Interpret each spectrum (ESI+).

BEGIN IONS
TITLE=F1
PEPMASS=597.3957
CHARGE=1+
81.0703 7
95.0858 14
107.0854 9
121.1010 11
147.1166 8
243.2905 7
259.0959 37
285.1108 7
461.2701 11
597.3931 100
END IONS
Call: Best ion formula, uncertain: C40H53O4+. A better scan would help confirm this. Retention 912 s.
Assigned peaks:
  597.3931 = C40H53O4+ precursor
  461.2701 = C30H37O4+
  259.0959 = C15H15O4+
  147.1166 = C11H15+
  121.1010 = C9H13+
  107.0854 = C8H11+
  95.0858 = C7H11+
  81.0703 = C6H9+

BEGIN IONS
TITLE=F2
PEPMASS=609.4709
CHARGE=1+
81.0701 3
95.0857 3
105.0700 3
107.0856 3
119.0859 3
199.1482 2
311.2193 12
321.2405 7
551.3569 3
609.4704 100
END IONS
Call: Small ions: 119.0859 C9H11+, 107.0856 C8H11+, 105.0700 C8H9+, 95.0857 C7H11+, 81.0701 C6H9+. Retention 824 s.

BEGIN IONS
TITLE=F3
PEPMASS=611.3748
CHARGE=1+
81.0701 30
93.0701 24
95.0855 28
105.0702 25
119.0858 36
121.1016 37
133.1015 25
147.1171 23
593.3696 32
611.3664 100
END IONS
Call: Small ions: 147.1171 C11H15+, 133.1015 C10H13+, 121.1016 C9H13+, 119.0858 C9H11+, 105.0702 C8H9+, 95.0855 C7H11+, 93.0701 C7H9+, 81.0701 C6H9+. Retention 845 s.

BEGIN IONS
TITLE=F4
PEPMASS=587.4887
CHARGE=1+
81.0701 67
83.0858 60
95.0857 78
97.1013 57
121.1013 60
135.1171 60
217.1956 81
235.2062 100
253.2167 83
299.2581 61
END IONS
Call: Ranked ion formulas (unconfirmed): C34H67O7+, score 0.87. The first would be C34H66O7 as [M+H]+. If C34H67O7+: fragment formulas: 299.2581 C18H35O3+, 253.2167 C16H29O2+, 235.2062 C16H27O+, 217.1956 C16H25+, 135.1171 C10H15+, 121.1013 C9H13+, 97.1013 C7H13+, 95.0857 C7H11+, 83.0858 C6H11+, 81.0701 C6H9+. Retention 824 s.

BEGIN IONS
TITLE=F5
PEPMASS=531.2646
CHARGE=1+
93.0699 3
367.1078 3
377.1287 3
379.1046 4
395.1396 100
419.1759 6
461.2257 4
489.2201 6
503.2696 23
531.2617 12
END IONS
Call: Ranked ion formulas (unconfirmed): C35H35N2O3+, score 0.48. Neutral losses: CO to 503.2696. Retention 857 s.

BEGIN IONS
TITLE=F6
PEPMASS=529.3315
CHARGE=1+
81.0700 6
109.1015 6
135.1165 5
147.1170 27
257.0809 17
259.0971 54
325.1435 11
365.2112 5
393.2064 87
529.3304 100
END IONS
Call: Ranked ion formulas (unconfirmed): C35H45O4+, score 0.60. If C35H45O4+: peaks explained: 393.2064 C25H29O4+, 365.2112 C24H29O3+, 325.1435 C20H21O4+, 259.0971 C15H15O4+, 257.0809 C15H13O4+, 147.1170 C11H15+, 135.1165 C10H15+, 109.1015 C8H13+, 81.0700 C6H9+. Retention 866 s.

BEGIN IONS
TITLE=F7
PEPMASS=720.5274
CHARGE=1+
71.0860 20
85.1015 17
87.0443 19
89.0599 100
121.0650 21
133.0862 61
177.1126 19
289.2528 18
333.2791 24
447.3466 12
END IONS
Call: Best ion formula, uncertain: C38H74NO11+. Retention 826 s.
Possible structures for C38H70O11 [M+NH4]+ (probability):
  CCCCCCCCCCCCc1ccc(OCCOCCOCCOCCOCCOCCOCCOCCOCCOCCO)cc1 (in silico), p=0.22
  other, p=0.78
Assigned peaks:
  333.2791 = C22H37O2+
  289.2528 = C20H33O+
  121.0650 = C8H9O+
  87.0443 = C4H7O2+
  85.1015 = C6H13+
  71.0860 = C5H11+

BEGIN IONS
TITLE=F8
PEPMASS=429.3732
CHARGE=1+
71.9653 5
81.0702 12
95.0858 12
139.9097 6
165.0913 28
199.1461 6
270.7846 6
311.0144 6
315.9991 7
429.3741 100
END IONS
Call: Best ion formula, uncertain: C29H49O2+. Retention 881 s.
Assigned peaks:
  429.3741 = C29H49O2+ precursor
  165.0913 = C10H13O2+
  95.0858 = C7H11+
  81.0702 = C6H9+

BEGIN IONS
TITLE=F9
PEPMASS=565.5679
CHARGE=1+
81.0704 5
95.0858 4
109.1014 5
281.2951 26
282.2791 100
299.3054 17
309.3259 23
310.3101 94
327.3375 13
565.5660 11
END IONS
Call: [M+H]+ of C36H72N2O2; probably N-[2-(hexadecanoylamino)ethyl]octadecanamide, CCCCCCCCCCCCCCCCCC(=O)NCCNC(=O)CCCCCCCCCCCCCCC or a near isomer. Retention 844 s.
Possible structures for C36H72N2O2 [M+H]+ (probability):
  N-[2-(hexadecanoylamino)ethyl]octadecanamide, CCCCCCCCCCCCCCCCCC(=O)NCCNC(=O)CCCCCCCCCCCCCCC, p=0.72
  other, p=0.28
Assigned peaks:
  565.5660 = C36H73N2O2+ precursor
  327.3375 = C20H43N2O+
  310.3101 = C20H40NO+
  309.3259 = C20H41N2+
  299.3054 = C18H39N2O+
  282.2791 = C18H36NO+
  281.2951 = C18H37N2+
  109.1014 = C8H13+
  95.0858 = C7H11+
  81.0704 = C6H9+

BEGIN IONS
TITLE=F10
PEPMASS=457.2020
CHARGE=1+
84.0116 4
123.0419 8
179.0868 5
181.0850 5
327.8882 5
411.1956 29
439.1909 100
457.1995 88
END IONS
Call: Neutral losses: H2O to 439.1909. Retention 884 s.

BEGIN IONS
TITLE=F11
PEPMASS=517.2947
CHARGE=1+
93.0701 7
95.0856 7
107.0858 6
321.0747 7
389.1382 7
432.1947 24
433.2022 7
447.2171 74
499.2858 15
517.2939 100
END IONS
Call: Ranked ion formulas (unconfirmed): C25H45N2O7S+, score 0.36. Neutral losses: H2O to 499.2858. Small ions: 107.0858 C8H11+, 95.0856 C7H11+, 93.0701 C7H9+. Retention 861 s.

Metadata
Organism or sample type: Solanum lycopersicum
MS platform: Q Exactive
Study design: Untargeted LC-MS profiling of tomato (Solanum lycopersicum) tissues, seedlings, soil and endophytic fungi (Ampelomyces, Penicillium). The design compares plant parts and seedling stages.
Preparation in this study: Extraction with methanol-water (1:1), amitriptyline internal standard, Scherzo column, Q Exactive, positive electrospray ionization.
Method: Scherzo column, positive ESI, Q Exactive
Extract: moist swab (50% ethanol)
Material: Surface
Dataset: Tomato Endophyte Positive Mode
